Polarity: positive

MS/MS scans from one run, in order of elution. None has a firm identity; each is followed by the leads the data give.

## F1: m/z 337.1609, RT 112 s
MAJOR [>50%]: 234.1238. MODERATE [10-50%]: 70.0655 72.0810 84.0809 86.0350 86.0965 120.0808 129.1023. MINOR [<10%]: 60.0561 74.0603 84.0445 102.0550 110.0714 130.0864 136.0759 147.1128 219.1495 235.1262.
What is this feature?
Reads as metal adduct ion.

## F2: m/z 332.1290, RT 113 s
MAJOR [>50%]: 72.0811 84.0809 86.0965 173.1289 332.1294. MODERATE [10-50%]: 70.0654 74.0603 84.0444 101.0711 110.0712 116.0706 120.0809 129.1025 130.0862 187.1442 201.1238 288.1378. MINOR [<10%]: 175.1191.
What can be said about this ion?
Tentative composition C16H23NNaO3S+. Another ion of the same compound would help confirm this.
Annotated peaks: 70.0654 = C4H8N+ | 72.0811 = C4H10N+ | 74.0603 = C3H8NO+ | 84.0444 = C4H6NO+ | 84.0809 = C5H10N+ | 86.0965 = C5H12N+ | 116.0706 = C5H10NO2+ | 120.0809 = C8H10N+ | 130.0862 = C6H12NO2+ | 332.1294 = C16H23NNaO3S+ (precursor)

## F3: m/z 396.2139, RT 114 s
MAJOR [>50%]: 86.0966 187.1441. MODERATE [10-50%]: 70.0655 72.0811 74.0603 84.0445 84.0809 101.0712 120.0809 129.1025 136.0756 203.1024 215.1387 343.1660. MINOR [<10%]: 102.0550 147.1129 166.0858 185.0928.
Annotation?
Ion C19H30N3O6+, likely [M+H]+ of C19H29N3O6; structure open. Likely class: Polypeptides.
Annotated peaks: 70.0655 = C4H8N+ | 72.0811 = C4H10N+ | 74.0603 = C3H8NO+ | 84.0445 = C4H6NO+ | 84.0809 = C5H10N+ | 86.0966 = C5H12N+ | 101.0712 = C4H9N2O+ | 102.0550 = C4H8NO2+ | 120.0809 = C8H10N+ | 129.1025 = C6H13N2O+ | 136.0756 = C8H10NO+ | 147.1129 = C6H15N2O2+ | 166.0858 = C9H12NO2+ | 185.0928 = C8H13N2O3+ | 187.1441 = C9H19N2O2+ | 203.1024 = C8H15N2O4+ | 215.1387 = C10H19N2O3+ | 343.1660 = C19H23N2O4+
Chance of each structure for C19H29N3O6 [M+H]+: Thr-Leu-Tyr, CC(C)CC(NC(=O)C(N)C(C)O)C(=O)NC(Cc1ccc(O)cc1)C(=O)O, p=27% | Thr-Ile-Tyr, CCC(C)C(NC(=O)C(N)C(C)O)C(=O)NC(Cc1ccc(O)cc1)C(=O)O, p=11% | none of these, p=62%

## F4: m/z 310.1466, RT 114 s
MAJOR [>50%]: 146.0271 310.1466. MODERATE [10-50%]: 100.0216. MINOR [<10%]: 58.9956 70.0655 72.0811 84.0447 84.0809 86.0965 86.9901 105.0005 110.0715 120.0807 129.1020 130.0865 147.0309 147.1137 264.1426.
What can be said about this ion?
Ion C16H24NO3S+, likely [M+H]+ of C16H23NO3S; structure open. A better scan would help confirm this.
Annotated peaks: 84.0809 = C5H10N+ | 86.0965 = C5H12N+ | 100.0216 = C4H6NS+ | 105.0005 = C3H5O2S+ | 146.0271 = C5H8NO2S+ | 310.1466 = C16H24NO3S+ (precursor)

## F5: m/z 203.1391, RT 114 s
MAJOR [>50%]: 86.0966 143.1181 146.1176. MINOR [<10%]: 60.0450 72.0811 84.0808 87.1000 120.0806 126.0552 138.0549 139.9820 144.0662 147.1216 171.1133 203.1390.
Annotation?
[M+H]+ of C9H18N2O3; a weak lead is methyl (2S)-2-[(2-aminoacetyl)amino]-4-methylpentanoate, COC(=O)C(CC(C)C)NC(=O)CN or something close to it. Likely class: Carboxylic acids and derivatives.
Annotated peaks: 86.0966 = C5H12N+ | 143.1181 = C7H15N2O+ | 146.1176 = C7H16NO2+ | 203.1390 = C9H19N2O3+ (precursor)
Chance of each structure for C9H18N2O3 [M+H]+: methyl (2S)-2-[(2-aminoacetyl)amino]-4-methylpentanoate, COC(=O)C(CC(C)C)NC(=O)CN, p=66% | methyl (2S,3S)-2-[(2-aminoacetyl)amino]-3-methylpentanoate, CCC(C)C(NC(=O)CN)C(=O)OC, p=3% | none of these, p=31%

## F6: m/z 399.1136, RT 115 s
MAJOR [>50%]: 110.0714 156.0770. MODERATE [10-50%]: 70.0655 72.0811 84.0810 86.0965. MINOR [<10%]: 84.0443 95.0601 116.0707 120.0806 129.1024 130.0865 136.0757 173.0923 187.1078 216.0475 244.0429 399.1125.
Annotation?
Low-mass fragments fit 173.0923 C7H13N2O3+, 130.0865 C6H12NO2+, 129.1024 C6H13N2O+, 116.0707 C5H10NO2+, 110.0714 C5H8N3+, 86.0965 C5H12N+, 84.0810 C5H10N+, 84.0443 C4H6NO+, 72.0811 C4H10N+, 70.0655 C4H8N+. Formula candidates: C15H19N4O9+, score 0.11.

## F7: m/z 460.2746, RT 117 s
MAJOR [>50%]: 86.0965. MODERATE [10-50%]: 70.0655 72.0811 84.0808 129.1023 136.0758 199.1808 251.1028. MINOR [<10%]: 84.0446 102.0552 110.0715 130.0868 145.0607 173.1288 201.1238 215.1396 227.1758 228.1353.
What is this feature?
Tentative composition C20H38N5O7+. A better scan would help confirm this.
Annotated peaks: 70.0655 = C4H8N+ | 72.0811 = C4H10N+ | 84.0446 = C4H6NO+ | 84.0808 = C5H10N+ | 86.0965 = C5H12N+ | 102.0552 = C4H8NO2+ | 110.0715 = C5H8N3+ | 129.1023 = C6H13N2O+ | 130.0868 = C6H12NO2+ | 136.0758 = C8H10NO+ | 145.0607 = C5H9N2O3+ | 173.1288 = C8H17N2O2+ | 199.1808 = C11H23N2O+ | 201.1238 = C9H17N2O3+ | 215.1396 = C10H19N2O3+ | 227.1758 = C12H23N2O2+ | 228.1353 = C10H18N3O3+ | 251.1028 = C12H15N2O4+

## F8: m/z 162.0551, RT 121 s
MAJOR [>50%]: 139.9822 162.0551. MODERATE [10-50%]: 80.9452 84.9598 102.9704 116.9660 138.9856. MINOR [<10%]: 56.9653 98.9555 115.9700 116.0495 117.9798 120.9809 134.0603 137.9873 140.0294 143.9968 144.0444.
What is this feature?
Probably not a sample metabolite as such: magnesium adduct ion, MgC3H12N3OS+.
